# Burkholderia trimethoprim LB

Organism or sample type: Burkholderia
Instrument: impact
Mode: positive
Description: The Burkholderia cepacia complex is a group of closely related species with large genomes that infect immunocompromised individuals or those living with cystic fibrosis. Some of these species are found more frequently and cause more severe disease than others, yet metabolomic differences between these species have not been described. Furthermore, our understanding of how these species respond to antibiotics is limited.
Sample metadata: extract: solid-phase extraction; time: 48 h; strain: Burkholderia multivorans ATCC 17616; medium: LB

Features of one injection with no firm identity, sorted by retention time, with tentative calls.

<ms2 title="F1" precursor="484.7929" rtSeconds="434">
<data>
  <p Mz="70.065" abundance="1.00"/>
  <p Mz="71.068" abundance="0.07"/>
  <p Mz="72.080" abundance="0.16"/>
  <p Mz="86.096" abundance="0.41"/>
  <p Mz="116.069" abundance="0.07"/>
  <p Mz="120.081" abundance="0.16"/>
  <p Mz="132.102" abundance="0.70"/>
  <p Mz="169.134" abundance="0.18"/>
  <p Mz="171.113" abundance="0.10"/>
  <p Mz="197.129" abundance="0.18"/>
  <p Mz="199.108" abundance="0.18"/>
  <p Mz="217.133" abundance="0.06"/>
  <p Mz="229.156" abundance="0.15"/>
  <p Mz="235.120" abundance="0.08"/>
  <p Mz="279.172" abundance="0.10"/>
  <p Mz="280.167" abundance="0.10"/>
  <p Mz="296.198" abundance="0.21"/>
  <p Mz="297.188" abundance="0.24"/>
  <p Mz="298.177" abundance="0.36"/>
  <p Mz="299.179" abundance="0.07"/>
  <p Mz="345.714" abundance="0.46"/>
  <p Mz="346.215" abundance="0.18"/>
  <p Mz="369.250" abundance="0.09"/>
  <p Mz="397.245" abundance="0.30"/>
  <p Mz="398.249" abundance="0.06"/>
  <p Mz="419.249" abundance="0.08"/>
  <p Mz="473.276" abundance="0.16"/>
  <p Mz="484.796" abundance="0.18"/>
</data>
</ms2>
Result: Low-mass fragments fit 116.069 C5H10NO2+, 86.096 C5H12N+, 72.080 C4H10N+, 70.065 C4H8N+. Commonly read as 86.096 (leucine or isoleucine immonium), 70.065 (proline immonium), though other structures fit. No confident formula. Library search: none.

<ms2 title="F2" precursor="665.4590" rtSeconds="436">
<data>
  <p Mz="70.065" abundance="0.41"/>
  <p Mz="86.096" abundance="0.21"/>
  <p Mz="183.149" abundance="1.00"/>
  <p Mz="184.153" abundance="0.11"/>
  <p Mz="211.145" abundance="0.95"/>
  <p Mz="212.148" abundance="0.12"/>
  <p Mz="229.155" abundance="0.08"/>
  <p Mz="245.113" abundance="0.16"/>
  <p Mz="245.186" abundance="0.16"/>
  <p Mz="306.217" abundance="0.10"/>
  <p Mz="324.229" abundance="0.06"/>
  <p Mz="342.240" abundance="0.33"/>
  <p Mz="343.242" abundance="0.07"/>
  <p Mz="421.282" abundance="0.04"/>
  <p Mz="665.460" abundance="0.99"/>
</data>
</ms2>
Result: Ion C34H61N6O7+, likely [M+H]+ of C34H60N6O7; structure open. Likely class: Carboxylic acids and derivatives.
Fragment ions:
  70.065 = C4H8N+
  86.096 = C5H12N+
  229.155 = C11H21N2O3+
  245.186 = C12H25N2O3+
  306.217 = C17H28N3O2+
  421.282 = C22H37N4O4+
  665.460 = precursor

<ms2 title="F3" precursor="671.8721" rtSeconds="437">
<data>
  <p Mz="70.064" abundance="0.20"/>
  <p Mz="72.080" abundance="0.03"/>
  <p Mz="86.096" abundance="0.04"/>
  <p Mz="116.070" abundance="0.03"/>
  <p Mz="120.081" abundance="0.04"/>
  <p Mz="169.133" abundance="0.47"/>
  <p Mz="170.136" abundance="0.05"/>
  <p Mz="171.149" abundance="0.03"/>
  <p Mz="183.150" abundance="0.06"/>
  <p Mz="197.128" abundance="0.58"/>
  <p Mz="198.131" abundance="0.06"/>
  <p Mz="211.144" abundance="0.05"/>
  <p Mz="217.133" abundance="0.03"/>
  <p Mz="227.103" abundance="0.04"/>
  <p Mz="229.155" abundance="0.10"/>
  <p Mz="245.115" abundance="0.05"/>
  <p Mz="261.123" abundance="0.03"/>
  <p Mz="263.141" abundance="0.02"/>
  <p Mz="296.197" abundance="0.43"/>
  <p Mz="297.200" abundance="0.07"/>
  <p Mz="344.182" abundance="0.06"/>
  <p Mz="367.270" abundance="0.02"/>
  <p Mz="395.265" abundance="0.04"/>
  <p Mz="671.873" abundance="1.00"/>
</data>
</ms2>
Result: Low-mass fragments fit 116.070 C5H10NO2+, 86.096 C5H12N+, 70.064 C4H8N+. Commonly read as 70.064 (proline immonium), though other structures fit. No confident formula. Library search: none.

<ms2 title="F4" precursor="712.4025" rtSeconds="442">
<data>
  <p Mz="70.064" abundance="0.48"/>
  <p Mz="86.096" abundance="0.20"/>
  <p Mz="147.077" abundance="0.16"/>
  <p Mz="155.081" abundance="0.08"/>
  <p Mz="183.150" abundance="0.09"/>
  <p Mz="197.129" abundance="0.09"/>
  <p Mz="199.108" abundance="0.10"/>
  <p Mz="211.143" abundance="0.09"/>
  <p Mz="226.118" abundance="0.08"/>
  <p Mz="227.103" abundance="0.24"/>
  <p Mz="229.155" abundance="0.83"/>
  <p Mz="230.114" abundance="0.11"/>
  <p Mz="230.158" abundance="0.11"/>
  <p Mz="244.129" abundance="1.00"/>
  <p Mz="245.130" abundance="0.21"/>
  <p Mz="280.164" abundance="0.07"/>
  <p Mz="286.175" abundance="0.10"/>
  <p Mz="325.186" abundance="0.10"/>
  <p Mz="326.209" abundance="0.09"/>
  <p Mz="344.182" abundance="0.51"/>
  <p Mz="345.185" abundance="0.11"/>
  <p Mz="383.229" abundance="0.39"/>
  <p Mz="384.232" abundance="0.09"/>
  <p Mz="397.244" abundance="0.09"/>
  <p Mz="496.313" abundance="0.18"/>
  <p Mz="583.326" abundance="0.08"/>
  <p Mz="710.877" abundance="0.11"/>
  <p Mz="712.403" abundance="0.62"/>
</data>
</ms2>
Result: Low-mass fragments fit 86.096 C5H12N+, 70.064 C4H8N+. Commonly read as 86.096 (leucine or isoleucine immonium), 70.064 (proline immonium), though other structures fit. No confident formula. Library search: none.

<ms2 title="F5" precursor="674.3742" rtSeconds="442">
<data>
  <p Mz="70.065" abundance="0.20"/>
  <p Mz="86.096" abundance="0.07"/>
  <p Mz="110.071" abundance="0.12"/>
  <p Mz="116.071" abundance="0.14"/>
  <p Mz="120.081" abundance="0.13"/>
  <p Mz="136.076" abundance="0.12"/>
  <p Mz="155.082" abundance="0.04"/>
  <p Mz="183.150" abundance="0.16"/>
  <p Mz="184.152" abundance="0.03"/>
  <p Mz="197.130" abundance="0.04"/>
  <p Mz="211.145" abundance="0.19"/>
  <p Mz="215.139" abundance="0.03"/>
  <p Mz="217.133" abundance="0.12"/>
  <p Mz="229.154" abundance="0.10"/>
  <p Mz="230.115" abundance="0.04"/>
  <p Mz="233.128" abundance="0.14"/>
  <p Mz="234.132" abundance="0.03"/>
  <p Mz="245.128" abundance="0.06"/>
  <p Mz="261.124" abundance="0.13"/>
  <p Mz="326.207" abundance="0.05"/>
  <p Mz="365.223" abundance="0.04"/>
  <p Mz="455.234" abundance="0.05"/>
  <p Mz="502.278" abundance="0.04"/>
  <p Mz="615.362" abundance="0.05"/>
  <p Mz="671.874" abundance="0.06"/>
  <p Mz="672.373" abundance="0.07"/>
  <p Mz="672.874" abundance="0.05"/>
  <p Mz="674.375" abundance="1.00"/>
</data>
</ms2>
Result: Low-mass fragments fit 116.071 C5H10NO2+, 86.096 C5H12N+, 70.065 C4H8N+. Commonly read as 86.096 (leucine or isoleucine immonium), 70.065 (proline immonium), though other structures fit. No confident formula. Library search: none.

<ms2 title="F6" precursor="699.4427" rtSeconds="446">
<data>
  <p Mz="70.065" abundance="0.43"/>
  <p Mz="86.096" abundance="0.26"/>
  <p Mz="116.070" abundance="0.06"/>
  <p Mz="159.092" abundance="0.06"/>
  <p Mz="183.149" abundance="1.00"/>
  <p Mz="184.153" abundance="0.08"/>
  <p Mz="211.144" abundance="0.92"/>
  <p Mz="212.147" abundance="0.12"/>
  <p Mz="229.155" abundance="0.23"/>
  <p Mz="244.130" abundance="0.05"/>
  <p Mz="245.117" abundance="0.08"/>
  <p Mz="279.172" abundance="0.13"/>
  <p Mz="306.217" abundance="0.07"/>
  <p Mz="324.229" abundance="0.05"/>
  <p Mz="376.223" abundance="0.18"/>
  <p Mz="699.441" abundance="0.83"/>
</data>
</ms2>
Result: Ion C37H59N6O7+, likely [M+H]+ of C37H58N6O7; structure open.
Fragment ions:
  70.065 = C4H8N+
  86.096 = C5H12N+
  116.070 = C5H10NO2+
  159.092 = C10H11N2+
  229.155 = C11H21N2O3+
  244.130 = C10H18N3O4+
  245.117 = C15H17O3+
  306.217 = C17H28N3O2+
  699.441 = precursor

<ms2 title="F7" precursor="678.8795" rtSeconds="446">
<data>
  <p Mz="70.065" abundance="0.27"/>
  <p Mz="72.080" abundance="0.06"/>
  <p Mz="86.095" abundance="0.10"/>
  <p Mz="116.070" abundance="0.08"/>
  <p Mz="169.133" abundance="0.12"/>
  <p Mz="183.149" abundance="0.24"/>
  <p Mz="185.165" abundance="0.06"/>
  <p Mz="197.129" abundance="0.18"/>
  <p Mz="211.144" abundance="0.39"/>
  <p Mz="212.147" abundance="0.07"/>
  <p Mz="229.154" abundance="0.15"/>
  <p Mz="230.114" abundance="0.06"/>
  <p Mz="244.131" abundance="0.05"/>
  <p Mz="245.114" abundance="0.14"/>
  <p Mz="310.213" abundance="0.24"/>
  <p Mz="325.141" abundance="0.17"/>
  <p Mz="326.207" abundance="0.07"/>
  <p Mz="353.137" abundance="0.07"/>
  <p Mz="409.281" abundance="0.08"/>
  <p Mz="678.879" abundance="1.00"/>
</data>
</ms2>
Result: Low-mass fragments fit 116.070 C5H10NO2+, 86.095 C5H12N+, 72.080 C4H10N+, 70.065 C4H8N+. Commonly read as 86.095 (leucine or isoleucine immonium), 70.065 (proline immonium), though other structures fit. No confident formula. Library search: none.

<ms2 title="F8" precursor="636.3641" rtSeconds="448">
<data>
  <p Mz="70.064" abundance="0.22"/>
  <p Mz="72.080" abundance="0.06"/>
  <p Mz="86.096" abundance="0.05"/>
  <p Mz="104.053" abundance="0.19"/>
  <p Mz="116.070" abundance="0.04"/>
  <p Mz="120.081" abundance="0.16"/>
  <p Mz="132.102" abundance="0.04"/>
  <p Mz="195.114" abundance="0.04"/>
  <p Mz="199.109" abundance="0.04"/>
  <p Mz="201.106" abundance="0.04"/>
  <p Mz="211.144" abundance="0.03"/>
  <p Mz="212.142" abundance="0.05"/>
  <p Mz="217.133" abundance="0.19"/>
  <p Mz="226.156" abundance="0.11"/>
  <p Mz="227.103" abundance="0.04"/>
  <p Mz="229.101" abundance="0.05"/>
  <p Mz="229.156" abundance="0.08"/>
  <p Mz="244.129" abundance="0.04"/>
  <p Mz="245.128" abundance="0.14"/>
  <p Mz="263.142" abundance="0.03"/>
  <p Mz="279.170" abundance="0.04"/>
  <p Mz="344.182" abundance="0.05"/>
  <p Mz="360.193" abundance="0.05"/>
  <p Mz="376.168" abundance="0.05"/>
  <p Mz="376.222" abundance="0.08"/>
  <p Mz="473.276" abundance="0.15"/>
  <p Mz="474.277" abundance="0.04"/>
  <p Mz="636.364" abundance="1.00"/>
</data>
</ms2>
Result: Low-mass fragments fit 116.070 C5H10NO2+, 86.096 C5H12N+, 72.080 C4H10N+, 70.064 C4H8N+. Commonly read as 86.096 (leucine or isoleucine immonium), 70.064 (proline immonium), though other structures fit. No confident formula. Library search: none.
